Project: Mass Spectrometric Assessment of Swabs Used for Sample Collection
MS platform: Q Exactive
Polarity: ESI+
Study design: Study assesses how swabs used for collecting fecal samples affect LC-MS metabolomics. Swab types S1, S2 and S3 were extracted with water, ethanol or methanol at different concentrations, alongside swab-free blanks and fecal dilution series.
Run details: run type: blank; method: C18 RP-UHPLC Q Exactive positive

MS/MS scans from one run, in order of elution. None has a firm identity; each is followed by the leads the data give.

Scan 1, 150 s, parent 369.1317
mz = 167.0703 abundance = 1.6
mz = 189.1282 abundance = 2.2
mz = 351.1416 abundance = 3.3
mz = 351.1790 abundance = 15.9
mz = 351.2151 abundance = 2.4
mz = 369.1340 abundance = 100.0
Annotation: Ion formula C19H22NaO6+; adduct and structure open. This ion alone may not settle the call.

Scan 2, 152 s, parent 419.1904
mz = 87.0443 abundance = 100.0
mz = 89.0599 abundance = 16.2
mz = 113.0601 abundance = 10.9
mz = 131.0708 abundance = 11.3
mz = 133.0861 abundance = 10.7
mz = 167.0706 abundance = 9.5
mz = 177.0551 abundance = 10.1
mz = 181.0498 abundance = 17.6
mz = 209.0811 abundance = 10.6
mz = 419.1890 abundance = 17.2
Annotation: Fragments with one fitting formula: 131.0708 C6H11O3+, 89.0599 C4H9O2+, 87.0443 C4H7O2+. Often a marker: 89.0599 (polyethylene glycol unit); isomers are possible. Candidate ion formulas, none certain: C19H31O10+ 0.77. The first would be C19H30O10 as [M+H]+.

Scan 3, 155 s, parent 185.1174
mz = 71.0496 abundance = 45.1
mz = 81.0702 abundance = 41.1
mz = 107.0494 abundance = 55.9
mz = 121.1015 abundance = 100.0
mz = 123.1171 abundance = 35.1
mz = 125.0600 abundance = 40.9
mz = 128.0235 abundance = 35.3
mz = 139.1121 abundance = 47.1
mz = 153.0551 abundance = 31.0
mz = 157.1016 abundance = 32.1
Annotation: Mass differences fit CH2O2 to 139.1121. Main product ions: 139.1121 C9H15O+, 107.0494 C7H7O+, 81.0702 C6H9+, 71.0496 C4H7O+. Likely formula C10H16O3 ([M+H]+, ion C10H17O3+).

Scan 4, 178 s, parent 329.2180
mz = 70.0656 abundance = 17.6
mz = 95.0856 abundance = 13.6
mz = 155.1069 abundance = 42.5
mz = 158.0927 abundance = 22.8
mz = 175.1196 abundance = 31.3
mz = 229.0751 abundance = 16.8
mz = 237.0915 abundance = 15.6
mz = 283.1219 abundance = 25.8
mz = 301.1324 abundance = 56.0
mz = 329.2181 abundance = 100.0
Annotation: Peaks explained: 175.1196 C6H15N4O2+, 155.1069 C9H15O2+. Likely formula C15H28N4O4 ([M+H]+, ion C15H29N4O4+). Likely class: Carboxylic acids and derivatives.

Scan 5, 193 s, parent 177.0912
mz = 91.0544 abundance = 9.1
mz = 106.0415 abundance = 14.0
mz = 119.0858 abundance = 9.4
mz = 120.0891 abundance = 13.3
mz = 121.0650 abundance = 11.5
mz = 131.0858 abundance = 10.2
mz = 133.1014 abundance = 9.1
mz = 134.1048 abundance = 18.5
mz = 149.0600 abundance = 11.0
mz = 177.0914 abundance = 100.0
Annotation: Mass differences fit C2H4 to 149.0600, CH2O2 to 131.0858. Assigned ions: 149.0600 C9H9O2+, 131.0858 C10H11+, 121.0650 C8H9O+. Ion formula C11H13O2+; adduct and structure open.

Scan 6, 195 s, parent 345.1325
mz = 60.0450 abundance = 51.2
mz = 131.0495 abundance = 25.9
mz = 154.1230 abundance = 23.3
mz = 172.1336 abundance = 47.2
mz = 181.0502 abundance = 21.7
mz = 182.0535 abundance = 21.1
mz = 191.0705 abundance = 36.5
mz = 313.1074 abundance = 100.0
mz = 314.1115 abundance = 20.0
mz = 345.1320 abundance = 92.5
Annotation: Mass differences fit CH4O to 313.1074. Fragments: 313.1074 C18H17O5+, 191.0705 C11H11O3+. Tentative composition C19H21O6+.
Possible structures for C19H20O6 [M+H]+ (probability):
- 0.32 COc1ccc(CC2(OC)Oc3cc(OC)cc(OC)c3C2=O)cc1
- 0.68 other

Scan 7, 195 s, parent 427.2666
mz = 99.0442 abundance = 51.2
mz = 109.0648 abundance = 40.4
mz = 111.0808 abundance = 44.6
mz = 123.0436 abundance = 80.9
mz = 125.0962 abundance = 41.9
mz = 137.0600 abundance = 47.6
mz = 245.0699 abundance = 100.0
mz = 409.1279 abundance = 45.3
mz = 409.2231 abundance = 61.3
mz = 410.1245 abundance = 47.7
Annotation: Fragments with one fitting formula: 111.0808 C7H11O+, 99.0442 C5H7O2+.

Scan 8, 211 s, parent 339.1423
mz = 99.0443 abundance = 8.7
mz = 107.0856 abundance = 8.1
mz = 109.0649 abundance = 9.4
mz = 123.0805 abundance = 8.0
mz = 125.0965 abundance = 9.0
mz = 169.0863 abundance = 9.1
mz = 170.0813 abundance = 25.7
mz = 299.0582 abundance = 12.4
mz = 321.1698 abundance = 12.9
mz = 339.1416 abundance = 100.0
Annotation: Fragments with one fitting formula: 109.0649 C7H9O+, 107.0856 C8H11+, 99.0443 C5H7O2+.

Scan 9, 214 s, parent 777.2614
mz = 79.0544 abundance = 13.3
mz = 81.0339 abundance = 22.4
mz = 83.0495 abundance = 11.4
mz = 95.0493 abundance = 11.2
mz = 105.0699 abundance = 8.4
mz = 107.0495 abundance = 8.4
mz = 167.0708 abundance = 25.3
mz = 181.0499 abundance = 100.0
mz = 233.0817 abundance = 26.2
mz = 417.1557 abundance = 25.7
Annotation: Likely formula C37H44O18 ([M+H]+, ion C37H45O18+).

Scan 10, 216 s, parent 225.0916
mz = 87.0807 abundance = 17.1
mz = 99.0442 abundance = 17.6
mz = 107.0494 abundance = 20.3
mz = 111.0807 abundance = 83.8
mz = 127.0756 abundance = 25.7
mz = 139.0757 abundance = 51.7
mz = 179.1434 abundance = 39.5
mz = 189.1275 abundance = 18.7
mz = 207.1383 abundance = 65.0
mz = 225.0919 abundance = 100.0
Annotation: Peaks explained: 107.0494 C7H7O+, 99.0442 C5H7O2+. Likely formula C15H12O2 ([M+H]+, ion C15H13O2+).

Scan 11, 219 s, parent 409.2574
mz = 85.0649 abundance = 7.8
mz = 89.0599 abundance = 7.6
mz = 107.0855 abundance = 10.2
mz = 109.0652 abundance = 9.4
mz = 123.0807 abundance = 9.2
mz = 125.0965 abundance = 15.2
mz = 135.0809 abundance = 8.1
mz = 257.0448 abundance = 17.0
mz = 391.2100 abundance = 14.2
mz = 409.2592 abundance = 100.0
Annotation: Assigned ions: 109.0652 C7H9O+, 107.0855 C8H11+, 85.0649 C5H9O+. Tentative composition C23H37O6+.

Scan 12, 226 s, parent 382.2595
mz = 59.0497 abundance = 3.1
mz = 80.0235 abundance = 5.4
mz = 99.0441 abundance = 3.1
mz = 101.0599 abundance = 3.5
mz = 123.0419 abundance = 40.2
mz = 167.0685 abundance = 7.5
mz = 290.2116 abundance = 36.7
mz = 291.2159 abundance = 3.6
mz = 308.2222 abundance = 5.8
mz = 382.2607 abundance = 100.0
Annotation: Fragment formulas: 308.2222 C18H30NO3+, 290.2116 C18H28NO2+, 101.0599 C5H9O2+, 99.0441 C5H7O2+, 59.0497 C3H7O+. Likely formula C21H35NO5 ([M+H]+, ion C21H36NO5+).

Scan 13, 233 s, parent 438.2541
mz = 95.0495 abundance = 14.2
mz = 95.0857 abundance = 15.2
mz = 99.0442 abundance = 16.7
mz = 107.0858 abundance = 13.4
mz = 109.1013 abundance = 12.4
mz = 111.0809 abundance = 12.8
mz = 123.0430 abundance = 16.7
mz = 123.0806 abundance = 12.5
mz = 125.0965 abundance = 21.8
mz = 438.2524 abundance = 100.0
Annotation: Fragments with one fitting formula: 99.0442 C5H7O2+, 95.0857 C7H11+, 95.0495 C6H7O+.

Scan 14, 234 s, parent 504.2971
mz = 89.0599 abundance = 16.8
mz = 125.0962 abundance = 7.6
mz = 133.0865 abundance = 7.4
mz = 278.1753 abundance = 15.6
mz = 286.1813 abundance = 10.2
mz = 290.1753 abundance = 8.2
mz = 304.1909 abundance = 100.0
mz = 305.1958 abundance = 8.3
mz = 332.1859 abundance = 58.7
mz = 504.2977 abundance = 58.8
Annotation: Fragments with one fitting formula: 89.0599 C4H9O2+. Often a marker: 89.0599 (polyethylene glycol unit); isomers are possible. Candidate ion formulas, none certain: C28H42NO7+ 0.41.

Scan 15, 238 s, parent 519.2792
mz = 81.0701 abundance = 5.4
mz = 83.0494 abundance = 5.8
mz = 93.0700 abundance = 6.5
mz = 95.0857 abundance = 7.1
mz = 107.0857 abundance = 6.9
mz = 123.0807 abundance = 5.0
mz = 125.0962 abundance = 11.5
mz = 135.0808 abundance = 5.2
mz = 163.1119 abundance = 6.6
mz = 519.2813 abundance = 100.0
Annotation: Tentative composition C23H44NaO11+. This ion alone may not settle the call.

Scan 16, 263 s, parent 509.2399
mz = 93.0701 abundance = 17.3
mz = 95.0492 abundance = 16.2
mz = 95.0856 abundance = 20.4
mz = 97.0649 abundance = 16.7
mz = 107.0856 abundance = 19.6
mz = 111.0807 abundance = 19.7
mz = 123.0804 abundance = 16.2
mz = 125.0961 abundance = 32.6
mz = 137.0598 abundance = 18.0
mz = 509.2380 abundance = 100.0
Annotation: Fragments with one fitting formula: 111.0807 C7H11O+, 107.0856 C8H11+, 95.0856 C7H11+. Candidate ion formulas, none certain: C26H37O10+ 0.24.

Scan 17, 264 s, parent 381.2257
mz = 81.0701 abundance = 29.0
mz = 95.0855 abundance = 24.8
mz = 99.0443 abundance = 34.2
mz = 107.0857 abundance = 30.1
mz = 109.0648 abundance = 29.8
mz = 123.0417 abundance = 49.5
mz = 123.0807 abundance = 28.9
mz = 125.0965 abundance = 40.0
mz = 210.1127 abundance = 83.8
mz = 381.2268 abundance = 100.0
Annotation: Main product ions: 109.0648 C7H9O+, 107.0857 C8H11+, 99.0443 C5H7O2+, 95.0855 C7H11+, 81.0701 C6H9+. Tentative composition C21H33O6+.

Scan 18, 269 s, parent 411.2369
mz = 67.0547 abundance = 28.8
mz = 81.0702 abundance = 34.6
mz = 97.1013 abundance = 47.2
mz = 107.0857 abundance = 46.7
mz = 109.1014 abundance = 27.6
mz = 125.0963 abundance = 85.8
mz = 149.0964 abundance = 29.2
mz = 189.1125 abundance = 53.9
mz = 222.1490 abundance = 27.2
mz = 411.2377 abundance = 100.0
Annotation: Tentative composition C22H35O7+. This ion alone may not settle the call.

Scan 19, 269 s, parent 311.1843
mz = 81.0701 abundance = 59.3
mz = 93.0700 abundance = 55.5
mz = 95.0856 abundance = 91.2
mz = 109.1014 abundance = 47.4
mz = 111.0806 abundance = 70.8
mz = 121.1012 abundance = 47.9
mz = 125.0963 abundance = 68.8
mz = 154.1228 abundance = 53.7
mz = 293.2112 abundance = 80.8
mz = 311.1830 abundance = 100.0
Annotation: Main product ions: 111.0806 C7H11O+, 95.0856 C7H11+, 81.0701 C6H9+. Tentative composition C15H28NaO5+.

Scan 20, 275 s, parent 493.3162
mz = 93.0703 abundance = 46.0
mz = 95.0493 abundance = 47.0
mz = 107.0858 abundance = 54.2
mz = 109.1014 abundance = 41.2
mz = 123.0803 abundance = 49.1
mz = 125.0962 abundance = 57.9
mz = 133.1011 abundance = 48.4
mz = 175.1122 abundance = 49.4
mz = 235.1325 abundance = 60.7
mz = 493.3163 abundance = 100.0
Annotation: Tentative composition C28H45O7+. This scan alone may not settle the call.

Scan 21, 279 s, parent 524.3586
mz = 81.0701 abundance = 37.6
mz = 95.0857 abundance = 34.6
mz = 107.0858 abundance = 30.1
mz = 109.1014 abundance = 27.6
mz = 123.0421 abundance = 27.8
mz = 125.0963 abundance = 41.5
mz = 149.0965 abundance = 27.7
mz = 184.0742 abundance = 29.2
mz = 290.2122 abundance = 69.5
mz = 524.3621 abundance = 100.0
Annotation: Candidate ion formulas, none certain: C29H50NO7+ 0.85. Assuming C29H50NO7+: assigned ions: 290.2122 C18H28NO2+, 107.0858 C8H11+, 95.0857 C7H11+, 81.0701 C6H9+. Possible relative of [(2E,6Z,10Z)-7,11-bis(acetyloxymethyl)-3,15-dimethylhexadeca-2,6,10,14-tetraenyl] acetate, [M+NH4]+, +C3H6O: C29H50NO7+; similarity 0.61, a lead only.

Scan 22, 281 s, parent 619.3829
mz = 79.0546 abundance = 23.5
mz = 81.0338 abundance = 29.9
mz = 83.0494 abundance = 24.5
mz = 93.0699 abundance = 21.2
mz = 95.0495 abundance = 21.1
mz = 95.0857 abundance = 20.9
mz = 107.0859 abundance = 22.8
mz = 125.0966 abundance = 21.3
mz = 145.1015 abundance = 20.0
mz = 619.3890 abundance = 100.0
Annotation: Fragments: 83.0494 C5H7O+, 81.0338 C5H5O+. Tentative composition C35H55O9+.

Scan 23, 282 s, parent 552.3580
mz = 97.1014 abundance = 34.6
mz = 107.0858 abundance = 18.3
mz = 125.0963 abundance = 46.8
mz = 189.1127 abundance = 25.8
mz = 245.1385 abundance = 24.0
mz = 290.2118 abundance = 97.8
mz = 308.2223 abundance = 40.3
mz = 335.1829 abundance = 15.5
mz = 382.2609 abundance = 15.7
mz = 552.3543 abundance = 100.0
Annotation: Fragments with one fitting formula: 107.0858 C8H11+, 97.1014 C7H13+.

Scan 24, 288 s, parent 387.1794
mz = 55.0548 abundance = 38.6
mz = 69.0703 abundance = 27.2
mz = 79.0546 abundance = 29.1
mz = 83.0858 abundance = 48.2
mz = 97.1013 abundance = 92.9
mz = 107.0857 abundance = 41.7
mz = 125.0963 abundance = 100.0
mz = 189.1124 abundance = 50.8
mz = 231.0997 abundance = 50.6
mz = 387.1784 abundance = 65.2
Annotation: Candidate ion formulas, none certain: C22H27O6+ 0.55. Assuming C22H27O6+: fragments: 189.1124 C9H17O4+, 97.1013 C7H13+, 83.0858 C6H11+.

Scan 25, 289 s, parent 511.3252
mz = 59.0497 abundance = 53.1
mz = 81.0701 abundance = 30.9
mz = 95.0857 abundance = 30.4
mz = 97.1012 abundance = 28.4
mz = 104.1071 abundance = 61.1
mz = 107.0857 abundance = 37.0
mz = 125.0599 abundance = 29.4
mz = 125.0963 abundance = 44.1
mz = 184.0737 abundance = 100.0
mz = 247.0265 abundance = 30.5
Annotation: Fragments with one fitting formula: 107.0857 C8H11+, 104.1071 C5H14NO+, 59.0497 C3H7O+. Often a marker: 104.1071 (choline); isomers are possible.

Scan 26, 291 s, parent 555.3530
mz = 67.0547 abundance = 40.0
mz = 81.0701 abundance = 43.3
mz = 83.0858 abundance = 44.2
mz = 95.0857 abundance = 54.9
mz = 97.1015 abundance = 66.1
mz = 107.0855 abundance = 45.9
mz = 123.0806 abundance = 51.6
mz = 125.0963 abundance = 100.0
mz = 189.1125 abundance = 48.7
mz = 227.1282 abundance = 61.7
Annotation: Peaks explained: 227.1282 C12H19O4+, 189.1125 C9H17O4+, 97.1015 C7H13+, 95.0857 C7H11+. Tentative composition C30H51O9+.

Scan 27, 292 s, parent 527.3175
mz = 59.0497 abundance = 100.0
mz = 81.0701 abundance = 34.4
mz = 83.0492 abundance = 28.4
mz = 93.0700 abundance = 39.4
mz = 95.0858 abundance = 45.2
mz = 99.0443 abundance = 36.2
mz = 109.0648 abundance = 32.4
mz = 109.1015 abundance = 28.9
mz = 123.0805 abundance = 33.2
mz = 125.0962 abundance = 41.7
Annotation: Fragments with one fitting formula: 95.0858 C7H11+, 93.0700 C7H9+, 59.0497 C3H7O+. Candidate ion formulas, none certain: C23H47N2O11+ 0.30.

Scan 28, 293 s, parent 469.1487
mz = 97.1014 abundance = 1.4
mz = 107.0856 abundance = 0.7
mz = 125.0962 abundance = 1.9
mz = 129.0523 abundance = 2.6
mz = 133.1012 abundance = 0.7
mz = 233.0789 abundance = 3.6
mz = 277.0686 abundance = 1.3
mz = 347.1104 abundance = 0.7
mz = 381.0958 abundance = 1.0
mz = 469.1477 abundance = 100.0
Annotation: Assigned ions: 233.0789 C11H14NaO4+, 129.0523 C4H10NaO3+, 97.1014 C7H13+. Likely formula C23H26O9 ([M+Na]+, ion C23H26NaO9+).

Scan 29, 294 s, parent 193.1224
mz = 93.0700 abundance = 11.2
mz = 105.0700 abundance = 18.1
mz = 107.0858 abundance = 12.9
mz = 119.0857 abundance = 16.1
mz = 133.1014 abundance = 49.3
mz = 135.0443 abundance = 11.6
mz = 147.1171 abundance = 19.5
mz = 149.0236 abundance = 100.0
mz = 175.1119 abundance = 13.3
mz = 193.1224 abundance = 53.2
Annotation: Mass differences fit H2O to 175.1119, CH2O2 to 147.1171. Ion formula C12H17O2+; adduct and structure open.
Possible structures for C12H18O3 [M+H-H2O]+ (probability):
- 0.10 Jasmonic acid, CCC=CCC1C(=O)CCC1CC(=O)O
- 0.90 other

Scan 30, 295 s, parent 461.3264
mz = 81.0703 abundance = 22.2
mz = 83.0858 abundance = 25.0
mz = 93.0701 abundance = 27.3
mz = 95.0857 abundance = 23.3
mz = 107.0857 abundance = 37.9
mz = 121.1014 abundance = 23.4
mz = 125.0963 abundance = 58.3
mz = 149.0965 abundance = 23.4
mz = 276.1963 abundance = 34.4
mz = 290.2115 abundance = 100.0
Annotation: Ion formula C28H45O5+; adduct and structure open. This scan alone may not settle the call.
